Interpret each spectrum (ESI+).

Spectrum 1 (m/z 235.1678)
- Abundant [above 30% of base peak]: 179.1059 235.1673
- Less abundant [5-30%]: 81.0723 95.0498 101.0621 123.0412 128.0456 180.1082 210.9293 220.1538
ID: Neutral losses: C4H8 to 179.1059. Retention 387 s.

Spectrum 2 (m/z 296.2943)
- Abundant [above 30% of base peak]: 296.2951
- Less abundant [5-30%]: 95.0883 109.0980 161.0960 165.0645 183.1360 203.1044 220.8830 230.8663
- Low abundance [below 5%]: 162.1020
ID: Best ion formula, uncertain: C19H38NO+. Retention 389 s.

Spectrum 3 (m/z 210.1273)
- Abundant [above 30% of base peak]: 194.0958 [C14H12N+ (CH4 lost)]
- Less abundant [5-30%]: 193.0909 195.0981 210.1256 [C15H16N+ (precursor)]
- Low abundance [below 5%]: 108.1014 170.9999 174.9001 180.0752
ID: Best ion formula, uncertain: C15H16N+. This spectrum alone may not be enough to confirm it. Estimated probability 0.84. Retention 383 s.
Possible structures for C15H15N [M+H]+ (probability): 0.16 9,9-dimethyl-10H-acridine, CC1(C)c2ccccc2Nc2ccccc21; 0.03 1,1,2-Trimethyl-1H-benzo[e]indole, CC1=Nc2ccc3ccccc3c2C1(C)C; 0.81 not listed

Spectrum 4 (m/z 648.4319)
- Abundant [above 30% of base peak]: 103.0383 [C4H7O3+] 247.2054 [C17H27O+] 291.2294 648.4257 [C33H62NO11+ (precursor)]
- Less abundant [5-30%]: 121.0651 [C8H9O+] 131.0701 [C6H11O3+] 133.0824 147.0778 175.0961 [C8H15O4+] 191.0895
ID: Best ion formula, uncertain: C33H62NO11+. This spectrum alone may not be enough to confirm it. Estimated probability 0.71. Retention 419 s.

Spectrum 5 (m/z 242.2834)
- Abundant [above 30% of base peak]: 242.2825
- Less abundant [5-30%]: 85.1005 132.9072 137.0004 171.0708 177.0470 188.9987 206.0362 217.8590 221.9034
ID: Best ion formula, uncertain: C16H36N+. Retention 387 s.

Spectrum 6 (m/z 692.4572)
- Abundant [above 30% of base peak]: 103.0382 [C4H7O3+] 247.2058 [C17H27O+] 291.2324 [C19H31O2+]
- Less abundant [5-30%]: 121.0632 147.0627 149.0968 [C10H13O+] 165.0926 175.0980 [C11H13NO+•] 235.1200 [C13H17NO3+•] 335.2523
ID: Best ion formula, uncertain: C35H66NO12+. Estimated probability 0.84. Retention 422 s.

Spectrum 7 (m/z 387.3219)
- Abundant [above 30% of base peak]: 115.0864 [C5H11N2O+]
- Less abundant [5-30%]: 93.0733 116.0708 [C5H10NO2+] 141.0647 [C6H9N2O2+] 175.0139 187.0536 305.2989 333.2867 352.2833 [C21H38NO3+ (H2O + NH3 lost)] 369.3105 [C21H41N2O3+ (H2O lost)]
ID: Best ion formula, uncertain: C21H43N2O4+. Estimated probability 0.89. Retention 338 s.

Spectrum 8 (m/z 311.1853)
- Abundant [above 30% of base peak]: 209.1165 [C12H17O3+]
- Less abundant [5-30%]: 111.0403 153.0557 163.1143 181.1260 191.1082 193.0818 210.1198 237.1105 [C13H17O4+ (C4H10O lost)] 309.1982
ID: Best ion formula, uncertain: C17H27O5+. Estimated probability 0.70. Retention 318 s.
Possible structures for C17H26O5 [M+H]+ (probability): 0.14 COCCCOc1cc(CC(C(=O)O)C(C)C)ccc1OC; 0.86 not listed

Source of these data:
Instrument: impact
Study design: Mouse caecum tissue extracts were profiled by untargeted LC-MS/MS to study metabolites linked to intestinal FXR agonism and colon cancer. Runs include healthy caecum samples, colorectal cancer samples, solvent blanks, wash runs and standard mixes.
Run type: blank
Method: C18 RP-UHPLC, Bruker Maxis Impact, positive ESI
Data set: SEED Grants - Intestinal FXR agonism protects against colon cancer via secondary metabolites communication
